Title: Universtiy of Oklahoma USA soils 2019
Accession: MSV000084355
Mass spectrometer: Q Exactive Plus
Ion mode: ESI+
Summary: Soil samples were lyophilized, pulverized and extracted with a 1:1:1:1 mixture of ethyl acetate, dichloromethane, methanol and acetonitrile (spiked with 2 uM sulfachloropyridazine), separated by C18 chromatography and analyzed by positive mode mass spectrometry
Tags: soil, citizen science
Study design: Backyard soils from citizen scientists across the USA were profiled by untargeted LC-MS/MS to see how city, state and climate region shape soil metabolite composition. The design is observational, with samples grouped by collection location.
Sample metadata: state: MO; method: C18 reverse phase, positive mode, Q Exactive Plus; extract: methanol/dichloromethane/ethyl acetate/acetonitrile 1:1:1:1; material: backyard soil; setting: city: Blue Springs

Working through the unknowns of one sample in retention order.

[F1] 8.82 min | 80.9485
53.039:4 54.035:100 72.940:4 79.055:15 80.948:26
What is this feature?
No formula scored well. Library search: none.

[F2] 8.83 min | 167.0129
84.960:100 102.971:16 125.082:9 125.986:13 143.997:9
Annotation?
Reads as inorganic or metal-containing ion.

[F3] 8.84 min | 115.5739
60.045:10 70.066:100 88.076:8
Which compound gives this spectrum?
No formula scored well. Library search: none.

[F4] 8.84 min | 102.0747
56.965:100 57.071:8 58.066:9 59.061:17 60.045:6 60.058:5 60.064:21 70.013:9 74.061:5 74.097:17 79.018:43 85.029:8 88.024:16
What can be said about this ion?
Losses from the precursor: C2H2O to 60.064. No formula scored well. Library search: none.

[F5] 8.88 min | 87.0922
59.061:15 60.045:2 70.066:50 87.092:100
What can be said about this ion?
[M+H]+ of C4H10N2; best candidate, uncertain: Piperazine, C1CNCCN1.
Fragment ions: 87.092: C4H11N2+ (precursor); 70.066: C4H8N+; 59.061: C2H7N2+
Ranked candidates for C4H10N2 [M+H]+: Piperazine, C1CNCCN1 69%; pyrrolidin-3-amine, NC1CCNC1 4%; none of these 27%

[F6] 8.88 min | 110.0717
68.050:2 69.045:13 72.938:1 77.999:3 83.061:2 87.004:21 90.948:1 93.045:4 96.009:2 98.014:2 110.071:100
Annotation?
Tentative composition C5H8N3+.

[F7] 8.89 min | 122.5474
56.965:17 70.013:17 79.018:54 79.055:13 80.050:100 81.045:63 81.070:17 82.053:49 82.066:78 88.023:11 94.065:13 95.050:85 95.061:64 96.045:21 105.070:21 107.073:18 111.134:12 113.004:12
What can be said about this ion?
No formula scored well. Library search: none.

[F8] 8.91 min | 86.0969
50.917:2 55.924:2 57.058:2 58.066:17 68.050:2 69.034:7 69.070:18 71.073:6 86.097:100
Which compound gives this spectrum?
Likely formula C5H11N ([M+H]+, ion C5H12N+).
Fragment ions: 86.097: C5H12N+ (precursor); 69.070: C5H9+; 58.066: C3H8N+
Ranked candidates for C5H11N [M+H]+: pentan-3-imine, CCC(=N)CC 6%; pentan-2-imine, CCCC(C)=N 4%; none of these 90%

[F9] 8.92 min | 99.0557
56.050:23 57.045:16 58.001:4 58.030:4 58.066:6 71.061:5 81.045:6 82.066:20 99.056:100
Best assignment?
Likely formula C4H6N2O ([M+H]+, ion C4H7N2O+).
Fragment ions: 99.056: C4H7N2O+ (precursor); 81.045: C4H5N2+; 71.061: C3H7N2+; 58.030: C2H4NO+; 57.045: C2H5N2+; 56.050: C3H6N+

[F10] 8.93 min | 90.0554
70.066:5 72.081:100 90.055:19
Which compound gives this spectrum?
Composition C3H8NO2+; not identified further. Some main peaks are unassigned, so the spectrum may be mixed.

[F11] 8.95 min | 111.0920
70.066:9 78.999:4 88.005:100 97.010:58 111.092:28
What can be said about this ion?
Composition C6H11N2+; not identified further. This scan alone may not settle the call. Some main peaks are unassigned, so the spectrum may be mixed.

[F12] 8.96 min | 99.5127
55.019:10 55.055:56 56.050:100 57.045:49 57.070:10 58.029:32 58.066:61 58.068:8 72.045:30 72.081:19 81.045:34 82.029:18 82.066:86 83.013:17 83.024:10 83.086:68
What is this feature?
No formula scored well. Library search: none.

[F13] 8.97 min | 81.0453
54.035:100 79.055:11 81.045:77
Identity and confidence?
Likely formula C4H4N2 ([M+H]+, ion C4H5N2+).
Fragment ions: 81.045: C4H5N2+ (precursor); 54.035: C3H4N+
Ranked candidates for C4H4N2 [M+H]+: Pyrazine, c1cnccn1 22%; Pyrimidine, c1cncnc1 16%; Pyridazine, c1ccnnc1 5%; none of these 57%

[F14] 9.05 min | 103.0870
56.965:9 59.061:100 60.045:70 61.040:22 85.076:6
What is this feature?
Likely formula C4H10N2O ([M+H]+, ion C4H11N2O+).
Fragment ions: 85.076: C4H9N2+; 60.045: C2H6NO+; 59.061: C2H7N2+
Ranked candidates for C4H10N2O [M+H]+: 2,5-dimethyl-1,3,4-oxadiazolidine, CC1NNC(C)O1 9%; 3,5-dimethyl-1,2,4-oxadiazolidine, CC1NOC(C)N1 3%; none of these 88%

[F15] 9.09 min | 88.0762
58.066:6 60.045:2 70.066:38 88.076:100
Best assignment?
Likely formula C4H9NO ([M+H]+, ion C4H10NO+).
Fragment ions: 88.076: C4H10NO+ (precursor); 70.066: C4H8N+; 60.045: C2H6NO+; 58.066: C3H8N+
Ranked candidates for C4H9NO [M+H]+: 2-methylazetidin-2-ol, CC1(O)CCN1 6%; 3-aminobut-3-en-2-ol, C=C(N)C(C)O 5%; 1-imino-2-methylpropan-2-ol, CC(C)(O)C=N 3%; none of these 86%

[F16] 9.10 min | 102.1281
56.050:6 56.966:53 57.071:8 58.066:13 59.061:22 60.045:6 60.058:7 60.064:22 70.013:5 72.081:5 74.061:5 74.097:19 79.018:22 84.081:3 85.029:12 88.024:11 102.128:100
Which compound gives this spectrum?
Tentative composition C6H16N+.

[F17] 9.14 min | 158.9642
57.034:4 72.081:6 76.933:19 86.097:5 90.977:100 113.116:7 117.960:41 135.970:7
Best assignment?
Reads as inorganic or metal-containing ion.

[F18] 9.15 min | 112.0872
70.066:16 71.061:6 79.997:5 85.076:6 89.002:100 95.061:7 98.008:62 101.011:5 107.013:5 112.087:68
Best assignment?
Likely formula C5H9N3 ([M+H]+, ion C5H10N3+). Some main peaks are unassigned, so the spectrum may be mixed.

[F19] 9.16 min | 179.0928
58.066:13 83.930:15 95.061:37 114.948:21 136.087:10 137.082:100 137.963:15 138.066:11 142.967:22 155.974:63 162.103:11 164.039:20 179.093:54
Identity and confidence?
Tentative composition C8H11N4O+.
Fragment ions: 179.093: C8H11N4O+ (precursor); 138.066: C6H8N3O+; 137.082: C6H9N4+; 136.087: C7H10N3+; 95.061: C5H7N2+; 58.066: C3H8N+
Ranked candidates: Cc1nc(N)nc2c1CCC(=O)N2 as [M+H]+ 7%; 3,5,6-trimethyl-1H-imidazo[4,5-b]pyrazin-2-one, Cc1nc2[nH]c(=O)n(C)c2nc1C as [M+H]+ 4%; CCN(N=Cc1ccc(N)o1)C(N)=O as [M+H-H2O]+ (in silico) 3%; none of these 86%

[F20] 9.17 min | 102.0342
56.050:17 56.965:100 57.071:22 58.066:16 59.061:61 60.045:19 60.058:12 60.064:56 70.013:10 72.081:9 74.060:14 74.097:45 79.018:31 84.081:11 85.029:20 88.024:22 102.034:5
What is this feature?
No formula scored well. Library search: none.

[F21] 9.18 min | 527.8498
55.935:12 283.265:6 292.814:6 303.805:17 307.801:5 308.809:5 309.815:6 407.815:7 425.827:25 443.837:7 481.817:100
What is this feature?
Reads as inorganic or metal-containing ion.

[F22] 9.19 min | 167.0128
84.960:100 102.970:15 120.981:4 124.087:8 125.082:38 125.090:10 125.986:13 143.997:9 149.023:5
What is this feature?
Reads as inorganic or metal-containing ion.

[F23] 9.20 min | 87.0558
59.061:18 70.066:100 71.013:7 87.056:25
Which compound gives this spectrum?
Tentative composition C3H7N2O+. This spectrum alone may not be enough to confirm it.

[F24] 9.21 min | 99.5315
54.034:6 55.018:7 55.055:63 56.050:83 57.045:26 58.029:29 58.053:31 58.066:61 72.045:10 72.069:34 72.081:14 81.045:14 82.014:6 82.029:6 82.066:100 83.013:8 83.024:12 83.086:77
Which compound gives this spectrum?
No formula scored well. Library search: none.

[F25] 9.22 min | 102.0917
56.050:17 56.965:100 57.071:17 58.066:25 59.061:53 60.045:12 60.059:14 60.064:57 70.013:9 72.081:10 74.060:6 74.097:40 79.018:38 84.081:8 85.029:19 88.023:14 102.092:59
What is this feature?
Composition C5H12NO+; not identified further.
